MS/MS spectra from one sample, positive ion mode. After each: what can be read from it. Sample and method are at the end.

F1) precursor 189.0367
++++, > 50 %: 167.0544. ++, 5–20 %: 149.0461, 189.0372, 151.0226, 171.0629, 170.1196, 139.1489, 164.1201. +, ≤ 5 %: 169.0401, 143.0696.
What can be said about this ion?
Likely siloxane background ion. Confidence 0.95. Elutes at 3.0 min.

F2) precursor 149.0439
++++, > 50 %: 149.0442 [precursor]. +++, 20–50 %: 133.0136 [C4H5O5+ (CH4 lost)]. ++, 5–20 %: 107.0504, 105.0740. +, ≤ 5 %: 136.0085.
What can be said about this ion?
Best ion formula, uncertain: C5H9O5+. Another ion of the same compound would help confirm this. Confidence 0.68. Elutes at 3.0 min.

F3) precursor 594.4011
++++, > 50 %: 576.3909 [C33H54NO7+ (H2O lost)]. +++, 20–50 %: 577.3854. ++, 5–20 %: 559.2111, 342.7932, 334.1761, 309.1248 [C23H17O+], 320.1081, 315.0633, 111.0864, 249.0418, 436.2935 [C21H42NO8+], 467.2598 [C25H39O8+], 528.8260, 578.4279, 454.9396, 215.0270, 273.2146, 533.0764, 538.0599, 576.2764, 268.9773, 343.1658, 497.1830, 275.2494, 331.1057, 483.1151, 307.1487 [C24H19+], 575.3134, 421.1784, 161.1306, 251.0795, 374.1756, 263.0772 [C10H15O8+]. +, ≤ 5 %: 539.2513, 420.1540, 503.3014.
What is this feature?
Best ion formula, uncertain: C33H56NO8+. Confidence 0.59. Elutes at 3.3 min.

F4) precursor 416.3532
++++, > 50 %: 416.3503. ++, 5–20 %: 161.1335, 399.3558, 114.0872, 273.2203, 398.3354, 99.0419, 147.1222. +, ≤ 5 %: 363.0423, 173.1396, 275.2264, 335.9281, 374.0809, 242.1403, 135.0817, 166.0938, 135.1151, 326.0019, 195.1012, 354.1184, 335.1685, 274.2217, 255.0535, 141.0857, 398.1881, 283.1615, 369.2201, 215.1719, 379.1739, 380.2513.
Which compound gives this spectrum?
Tentatively Tomatidine, CC1CCC2(NC1)OC1CC3C4CCC5CC(O)CCC5(C)C4CCC3(C)C1C2C (C27H45NO2, [M+H]+). Elutes at 3.7 min.

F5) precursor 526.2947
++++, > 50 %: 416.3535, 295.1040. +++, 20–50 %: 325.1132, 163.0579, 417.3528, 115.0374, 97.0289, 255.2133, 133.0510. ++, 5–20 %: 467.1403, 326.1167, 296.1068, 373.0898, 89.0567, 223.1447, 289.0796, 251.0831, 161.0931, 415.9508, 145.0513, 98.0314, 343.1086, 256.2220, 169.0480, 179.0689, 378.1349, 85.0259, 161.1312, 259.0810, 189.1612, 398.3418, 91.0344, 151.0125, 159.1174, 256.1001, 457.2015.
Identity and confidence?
Low-mass fragments fit 159.1174 C12H15+, 97.0289 C5H5O2+. Elutes at 3.7 min.

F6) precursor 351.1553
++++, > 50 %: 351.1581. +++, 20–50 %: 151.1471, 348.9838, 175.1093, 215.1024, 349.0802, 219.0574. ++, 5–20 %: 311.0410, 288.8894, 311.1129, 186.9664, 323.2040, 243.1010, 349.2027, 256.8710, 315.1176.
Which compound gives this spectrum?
Best ion formula, uncertain: C20H24NaO4+. Another ion of the same compound would help confirm this. Elutes at 5.0 min.

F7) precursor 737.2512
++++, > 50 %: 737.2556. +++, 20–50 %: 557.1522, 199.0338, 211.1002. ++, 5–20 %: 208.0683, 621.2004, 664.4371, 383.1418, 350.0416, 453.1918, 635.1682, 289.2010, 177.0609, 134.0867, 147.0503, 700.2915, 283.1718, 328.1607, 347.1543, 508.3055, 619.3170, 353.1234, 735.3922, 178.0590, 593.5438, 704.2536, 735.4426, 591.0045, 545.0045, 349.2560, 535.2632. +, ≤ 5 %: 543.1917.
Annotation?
Composition C40H42NaO12+; not identified further. Another ion of the same compound would help confirm this. Elutes at 5.4 min.

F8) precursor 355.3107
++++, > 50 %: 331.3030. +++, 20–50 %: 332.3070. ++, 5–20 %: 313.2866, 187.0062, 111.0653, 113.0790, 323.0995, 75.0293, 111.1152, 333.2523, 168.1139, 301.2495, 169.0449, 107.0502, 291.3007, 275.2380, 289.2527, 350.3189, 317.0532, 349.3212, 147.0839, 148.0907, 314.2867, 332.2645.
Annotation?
Low-mass fragments fit 111.0653 C4H7N4+, 107.0502 C7H7O+. Elutes at 6.7 min.

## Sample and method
Organism or sample type: Homo sapiens
MS platform: maXis
Preparation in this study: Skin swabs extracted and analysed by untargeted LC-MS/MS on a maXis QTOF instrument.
Material: skin swab
Clinical group: healthy
Dataset: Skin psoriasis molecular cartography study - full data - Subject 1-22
Tags: Skin, Psoriasis
